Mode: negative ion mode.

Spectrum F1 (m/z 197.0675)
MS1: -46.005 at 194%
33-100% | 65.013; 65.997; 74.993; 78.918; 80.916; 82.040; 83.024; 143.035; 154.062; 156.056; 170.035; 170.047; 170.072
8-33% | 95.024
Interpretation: Precursor loses HNCO to 154.062, 3 H2O to 143.035. Low-mass fragments fit 83.024 C3H3N2O-. RT = 1444 s Energy setting: 35.

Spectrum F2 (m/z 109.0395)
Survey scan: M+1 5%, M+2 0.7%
33-100% | 67.029 [C3H3N2-]; 109.040 [precursor]
8-33% | 58.029; 68.013 [C3H2NO-]; 79.029 [C4H3N2-]; 82.029 [C4H4NO-]
0-8% | 50.002; 64.018 [C4H2N-]; 65.013 [C3HN2-]; 81.045
Interpretation: Tentative composition C5H5N2O-. Possibly formed in the source. RT = 1443 s Energy setting: 35.

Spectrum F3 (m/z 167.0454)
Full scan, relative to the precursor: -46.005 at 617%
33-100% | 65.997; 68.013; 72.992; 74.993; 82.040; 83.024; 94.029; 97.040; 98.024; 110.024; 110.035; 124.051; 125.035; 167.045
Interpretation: Precursor loses C2H2O to 125.035. Low-mass fragments fit 110.024 C5H4NO2-, 98.024 C4H4NO2-, 97.040 C4H5N2O-, 83.024 C3H3N2O-, 72.992 C2HO3-, 68.013 C3H2NO-. RT = 1457 s Energy setting: 35.

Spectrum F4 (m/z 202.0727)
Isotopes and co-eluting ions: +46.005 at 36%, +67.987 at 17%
33-100% | 65.013 [C3HN2-]; 65.997 [C3NO-]; 132.056 [C7H6N3-]; 148.051 [C7H6N3O-]; 175.062 [C8H7N4O-]; 202.073 [precursor]
8-33% | 82.040 [C3H4N3-]; 91.029 [C5H3N2-]; 106.040 [C5H4N3-]; 119.024; 133.040 [C7H5N2O-]; 134.035 [C6H4N3O-]; 160.051 [C8H6N3O-]; 175.051
Interpretation: Tentative composition C9H8N5O-. RT = 1472 s Energy setting: 35.

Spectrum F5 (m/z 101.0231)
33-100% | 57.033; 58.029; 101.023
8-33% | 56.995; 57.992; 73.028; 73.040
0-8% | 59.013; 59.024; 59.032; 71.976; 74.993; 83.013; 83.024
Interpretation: Composition C4H5O3-; not identified further. The spectrum may be mixed. RT = 1462 s Energy setting: 35.

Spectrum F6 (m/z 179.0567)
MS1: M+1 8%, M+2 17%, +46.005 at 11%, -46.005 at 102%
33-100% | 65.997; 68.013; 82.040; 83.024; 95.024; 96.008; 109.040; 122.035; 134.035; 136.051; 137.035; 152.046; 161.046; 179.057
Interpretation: Tentative formulas, best first: C7H7N4O2- (96% of fragment height). If C7H7N4O2-: peaks explained: 161.046 C7H5N4O-, 152.046 C6H6N3O2-, 137.035 C6H5N2O2-, 136.051 C6H6N3O-, 134.035 C6H4N3O-, 122.035 C5H4N3O-, 109.040 C5H5N2O-, 96.008 C4H2NO2-, 95.024 C4H3N2O-, 83.024 C3H3N2O-, 82.040 C3H4N3-, 68.013 C3H2NO-, 65.997 C3NO-. Precursor loses HCN to 152.046, HNCO to 136.051, CH3NO to 134.035. RT = 1461 s Energy setting: 35.

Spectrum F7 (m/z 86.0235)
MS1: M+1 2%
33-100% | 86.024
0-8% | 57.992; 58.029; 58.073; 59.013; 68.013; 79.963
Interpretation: Precursor loses H2O to 68.013, HCN to 59.013, CO to 58.029, C2H4 to 57.992. Low-mass fragments fit 68.013 C3H2NO-, 59.013 C2H3O2-, 58.029 C2H4NO-. RT = 1466 s Energy setting: 35.

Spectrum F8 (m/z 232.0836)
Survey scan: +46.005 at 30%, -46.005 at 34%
33-100% | 65.997 [C3NO-]; 82.040 [C3H4N3-]; 134.035 [C6H4N3O-]; 191.975; 205.072 [C9H9N4O2-]; 232.084 [precursor]
8-33% | 83.024 [C3H3N2O-]; 109.040 [C5H5N2O-]; 132.056 [C7H6N3-]; 136.051 [C6H6N3O-]; 148.051 [C7H6N3O-]; 162.066 [C8H8N3O-]; 175.062; 187.062 [C9H7N4O-]
Interpretation: Tentative composition C10H10N5O2-. This scan alone may not settle the call. RT = 1463 s Energy setting: 35.

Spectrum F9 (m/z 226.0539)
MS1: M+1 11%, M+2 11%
33-100% | 57.033 [C3H5O-]; 141.001 [C6H5O2S-]; 156.012 [C6H6NO2S-]; 226.054 [precursor]
8-33% | 92.049 [C6H6N-]
0-8% | 63.961; 64.969; 93.034 [C6H5O-]; 172.051; 199.062; 217.884
Interpretation: Tentatively N-(3-oxobutyl)benzenesulfonamide, CC(=O)CCNS(=O)(=O)c1ccccc1 (C10H13NO3S, [M-H]-). RT = 1460 s Energy setting: 35.
Ranked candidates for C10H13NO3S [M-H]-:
  54% N-(3-oxobutyl)benzenesulfonamide, CC(=O)CCNS(=O)(=O)c1ccccc1
  3% CC(C=O)CNS(=O)(=O)c1ccccc1 (in silico)
  43% none of these

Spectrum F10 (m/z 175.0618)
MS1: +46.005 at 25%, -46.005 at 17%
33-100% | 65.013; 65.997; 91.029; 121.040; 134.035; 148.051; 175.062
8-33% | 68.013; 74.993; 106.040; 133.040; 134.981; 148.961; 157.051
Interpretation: Tentative formulas, best first: C8H7N4O- (86% of fragment height). If C8H7N4O-: assigned ions: 157.051 C8H5N4-, 148.051 C7H6N3O-, 134.035 C6H4N3O-, 133.040 C7H5N2O-, 121.040 C6H5N2O-, 106.040 C5H4N3-, 91.029 C5H3N2-, 68.013 C3H2NO-, 65.997 C3NO-, 65.013 C3HN2-. Precursor loses H2O to 157.051, HCN to 148.051. RT = 1460 s Energy setting: 35.

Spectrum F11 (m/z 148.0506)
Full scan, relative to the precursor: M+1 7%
33-100% | 65.013 [C3HN2-]; 74.993; 106.040 [C5H4N3-]; 121.040 [C6H5N2O-]; 148.051 [precursor]
8-33% | 65.997 [C3NO-]; 67.029 [C3H3N2-]; 82.029 [C4H4NO-]; 91.029 [C5H3N2-]; 105.045 [C6H5N2-]; 107.024 [C5H3N2O-]; 118.040 [C6H4N3-]
0-8% | 68.013 [C3H2NO-]; 120.056 [C6H6N3-]
Interpretation: Tentative composition C7H6N3O-. This spectrum alone may not be enough to confirm it. RT = 1461 s Energy setting: 35.

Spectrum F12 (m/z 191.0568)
33-100% | 65.013 [C3HN2-]; 65.997 [C3NO-]; 90.970; 121.040 [C6H5N2O-]; 122.035 [C5H4N3O-]; 134.035 [C6H4N3O-]; 164.046 [C7H6N3O2-]; 164.939; 191.057 [precursor]
8-33% | 82.040 [C3H4N3-]; 132.983; 137.035 [C6H5N2O2-]; 146.035 [C7H4N3O-]; 148.051 [C7H6N3O-]
Interpretation: Tentative composition C8H7N4O2-. This ion alone may not settle the call. The spectrum may be mixed. RT = 1440 s Energy setting: 35.

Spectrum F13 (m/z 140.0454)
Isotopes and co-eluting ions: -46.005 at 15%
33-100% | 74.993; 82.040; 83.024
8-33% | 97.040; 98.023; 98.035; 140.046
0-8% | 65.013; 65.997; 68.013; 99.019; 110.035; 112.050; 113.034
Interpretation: Precursor loses C2H2O to 98.035, HNCO to 97.040. Low-mass fragments fit 97.040 C4H5N2O-, 83.024 C3H3N2O-. RT = 1469 s Energy setting: 35.

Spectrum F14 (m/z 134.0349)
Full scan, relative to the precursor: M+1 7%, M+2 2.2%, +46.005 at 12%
33-100% | 65.013 [C3HN2-]; 107.024 [C5H3N2O-]; 134.035 [precursor]
8-33% | 65.997 [C3NO-]; 91.029 [C5H3N2-]; 92.013; 92.024 [C4H2N3-]; 106.040 [C5H4N3-]
0-8% | 66.034 [C4H4N-]; 68.013 [C3H2NO-]; 74.993; 75.993; 81.044; 90.009 [C4N3-]
Interpretation: Tentative composition C6H4N3O-. This ion alone may not settle the call. RT = 1478 s Energy setting: 35.

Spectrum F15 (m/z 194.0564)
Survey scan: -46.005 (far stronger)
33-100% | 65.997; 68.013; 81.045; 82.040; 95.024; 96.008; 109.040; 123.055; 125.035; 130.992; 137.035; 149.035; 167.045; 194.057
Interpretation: Precursor loses HCN to 167.045, CH3NO to 149.035. Low-mass fragments fit 68.013 C3H2NO-. RT = 1466 s Energy setting: 35.

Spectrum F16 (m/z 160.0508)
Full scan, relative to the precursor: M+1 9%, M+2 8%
33-100% | 65.013 [C3HN2-]; 80.916; 119.024; 133.040 [C7H5N2O-]; 133.051; 160.051 [precursor]
8-33% | 65.997 [C3NO-]; 78.918; 91.029 [C5H3N2-]; 106.040 [C5H4N3-]; 118.040 [C6H4N3-]; 120.032; 130.040 [C7H4N3-]; 134.035 [C6H4N3O-]
Interpretation: Tentative composition C8H6N3O-. Possibly formed in the source. RT = 1479 s Energy setting: 35.

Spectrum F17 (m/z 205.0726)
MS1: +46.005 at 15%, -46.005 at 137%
33-100% | 65.013 [C3HN2-]; 65.997 [C3NO-]; 109.040 [C5H5N2O-]; 121.040 [C6H5N2O-]; 136.051 [C6H6N3O-]; 137.035 [C6H5N2O2-]; 148.051 [C7H6N3O-]; 160.051 [C8H6N3O-]; 164.046 [C7H6N3O2-]; 178.062 [C8H8N3O2-]; 205.073 [precursor]
8-33% | 119.024; 151.051 [C7H7N2O2-]; 162.067 [C8H8N3O-]
Interpretation: Tentative composition C9H9N4O2-. This spectrum alone may not be enough to confirm it. RT = 1445 s Energy setting: 35.

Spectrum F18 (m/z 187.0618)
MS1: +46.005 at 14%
33-100% | 133.040 [C7H5N2O-]; 160.051 [C8H6N3O-]; 187.062 [precursor]
8-33% | 65.013 [C3HN2-]; 65.997 [C3NO-]; 91.029 [C5H3N2-]; 106.040 [C5H4N3-]; 118.040 [C6H4N3-]; 119.024; 130.040 [C7H4N3-]; 142.040; 146.035 [C7H4N3O-]; 147.043; 157.051 [C8H5N4-]
Interpretation: Tentative composition C9H7N4O-. Possibly formed in the source. RT = 1448 s Energy setting: 35.

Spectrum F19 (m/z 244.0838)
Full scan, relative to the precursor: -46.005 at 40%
33-100% | 65.997 [C3NO-]; 121.040 [C6H5N2O-]; 148.051 [C7H6N3O-]; 149.035 [C7H5N2O2-]; 158.036; 176.046 [C8H6N3O2-]; 187.062 [C9H7N4O-]; 190.062 [C9H8N3O2-]; 195.958; 203.057; 208.948; 210.059; 217.072 [C10H9N4O2-]; 244.084 [precursor]
Interpretation: Tentative composition C11H10N5O2-. RT = 1480 s Energy setting: 35.

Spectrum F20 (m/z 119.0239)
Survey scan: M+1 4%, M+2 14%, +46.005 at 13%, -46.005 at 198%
33-100% | 91.029 [C5H3N2-]; 92.013; 119.024 [precursor]
8-33% | 50.002 [C3N-]; 65.997 [C3NO-]; 68.013; 77.013 [C4HN2-]
0-8% | 59.013; 64.018 [C4H2N-]; 65.013 [C3HN2-]; 67.029; 76.990; 90.970; 93.008
Interpretation: Tentative composition C6H3N2O-. Possibly formed in the source. RT = 1468 s Energy setting: 35.

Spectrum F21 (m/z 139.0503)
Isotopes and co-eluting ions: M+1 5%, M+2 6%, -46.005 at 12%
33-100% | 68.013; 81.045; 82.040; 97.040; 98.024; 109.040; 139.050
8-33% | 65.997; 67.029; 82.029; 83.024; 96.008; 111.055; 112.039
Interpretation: Precursor loses HCN to 112.039, CO to 111.055, CH2O to 109.040, C2H2O to 97.040. Low-mass fragments fit 112.039 C5H6NO2-, 111.055 C5H7N2O-, 98.024 C4H4NO2-, 97.040 C4H5N2O-, 96.008 C4H2NO2-, 83.024 C3H3N2O-, 68.013 C3H2NO-, 67.029 C3H3N2-. RT = 1458 s Energy setting: 35.

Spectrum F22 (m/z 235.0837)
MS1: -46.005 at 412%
33-100% | 65.997 [C3NO-]; 68.013 [C3H2NO-]; 109.040 [C5H5N2O-]; 110.024 [C5H4NO2-]; 111.018 [C4H3N2O2-]; 121.040 [C6H5N2O-]; 134.035 [C6H4N3O-]; 136.051 [C6H6N3O-]; 137.035 [C6H5N2O2-]; 148.051 [C7H6N3O-]; 178.061 [C8H8N3O2-]; 206.952; 208.072 [C9H10N3O3-]; 235.083 [precursor]
Interpretation: Tentative composition C10H11N4O3-. This scan alone may not settle the call. RT = 1459 s Energy setting: 35.

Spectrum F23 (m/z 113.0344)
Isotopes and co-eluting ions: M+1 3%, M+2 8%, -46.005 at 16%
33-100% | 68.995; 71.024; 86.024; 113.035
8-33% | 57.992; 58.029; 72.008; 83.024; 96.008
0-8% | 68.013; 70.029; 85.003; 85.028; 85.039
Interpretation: Precursor loses NH3 to 96.008, HCN to 86.024, CH2O to 83.024, C2H2O to 71.024. Low-mass fragments fit 96.008 C4H2NO2-, 86.024 C3H4NO2-, 85.039 C3H5N2O-, 83.024 C3H3N2O-, 72.008 C2H2NO2-, 71.024 C2H3N2O-, 68.013 C3H2NO-, 58.029 C2H4NO-. RT = 1453 s Energy setting: 35.

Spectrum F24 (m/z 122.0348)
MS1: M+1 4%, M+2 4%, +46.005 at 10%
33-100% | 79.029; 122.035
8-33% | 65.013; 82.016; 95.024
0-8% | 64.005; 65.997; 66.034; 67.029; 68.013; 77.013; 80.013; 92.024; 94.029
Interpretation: Tentative formulas, best first: C5H4N3O- (97% of fragment height). If right, neutral C5H5N3O, [M-H]-. If C5H4N3O-: assigned ions: 95.024 C4H3N2O-, 92.024 C4H2N3-, 80.013 C4H2NO-, 79.029 C4H3N2-, 67.029 C3H3N2-, 66.034 C4H4N-, 65.013 C3HN2-. Precursor loses HCN to 95.024, CH2O to 92.024, HNCO to 79.029. RT = 1465 s Energy setting: 35.

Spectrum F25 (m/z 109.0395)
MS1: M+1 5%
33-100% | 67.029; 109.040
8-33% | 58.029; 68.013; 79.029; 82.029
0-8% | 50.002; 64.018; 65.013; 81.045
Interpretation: Precursor loses HCN to 82.029, CH2O to 79.029, C2H2O to 67.029. Low-mass fragments fit 68.013 C3H2NO-, 67.029 C3H3N2-. RT = 1464 s Energy setting: 35.

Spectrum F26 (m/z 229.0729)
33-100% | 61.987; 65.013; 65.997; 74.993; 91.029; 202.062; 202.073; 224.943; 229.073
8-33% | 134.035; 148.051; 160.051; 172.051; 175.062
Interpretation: Precursor loses HCN to 202.062. RT = 1461 s Energy setting: 35.

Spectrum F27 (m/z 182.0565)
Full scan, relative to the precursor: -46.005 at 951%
33-100% | 63.961; 65.013 [C3HN2-]; 68.013 [C3H2NO-]; 95.024 [C4H3N2O-]; 97.040 [C4H5N2O-]; 98.024 [C4H4NO2-]; 109.040 [C5H5N2O-]; 111.019 [C4H3N2O2-]; 125.035 [C5H5N2O2-]; 139.050 [C6H7N2O2-]; 141.030 [C5H5N2O3-]; 155.035; 155.045 [C6H7N2O3-]; 182.056 [precursor]
Interpretation: Tentative composition C7H8N3O3-. This ion alone may not settle the call. RT = 1443 s Energy setting: 35.

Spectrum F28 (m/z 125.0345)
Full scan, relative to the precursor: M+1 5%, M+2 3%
33-100% | 65.997 [C3NO-]; 67.029 [C3H3N2-]; 125.035 [precursor]
8-33% | 68.013 [C3H2NO-]; 82.029 [C4H4NO-]; 83.024 [C3H3N2O-]; 84.008 [C3H2NO2-]; 95.024 [C4H3N2O-]; 96.008 [C4H2NO2-]; 97.040 [C4H5N2O-]; 98.024 [C4H4NO2-]
0-8% | 80.013 [C4H2NO-]; 81.045 [C4H5N2-]; 82.040
Interpretation: Tentative composition C5H5N2O2-. This ion alone may not settle the call. RT = 1444 s Energy setting: 35.

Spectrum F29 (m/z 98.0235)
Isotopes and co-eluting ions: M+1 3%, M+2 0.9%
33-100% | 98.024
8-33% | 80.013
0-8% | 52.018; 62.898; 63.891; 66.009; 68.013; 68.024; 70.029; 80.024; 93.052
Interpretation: Precursor loses H2O to 80.013, CO to 70.029, CH2O to 68.013. Low-mass fragments fit 70.029 C3H4NO-, 68.013 C3H2NO-, 52.018 C3H2N-. RT = 1459 s Energy setting: 35.

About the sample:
Mass spectrometer: Q Exactive
Method: HILIC negative mode DDA
Run type: standard
Material: standard mix of compounds in water
This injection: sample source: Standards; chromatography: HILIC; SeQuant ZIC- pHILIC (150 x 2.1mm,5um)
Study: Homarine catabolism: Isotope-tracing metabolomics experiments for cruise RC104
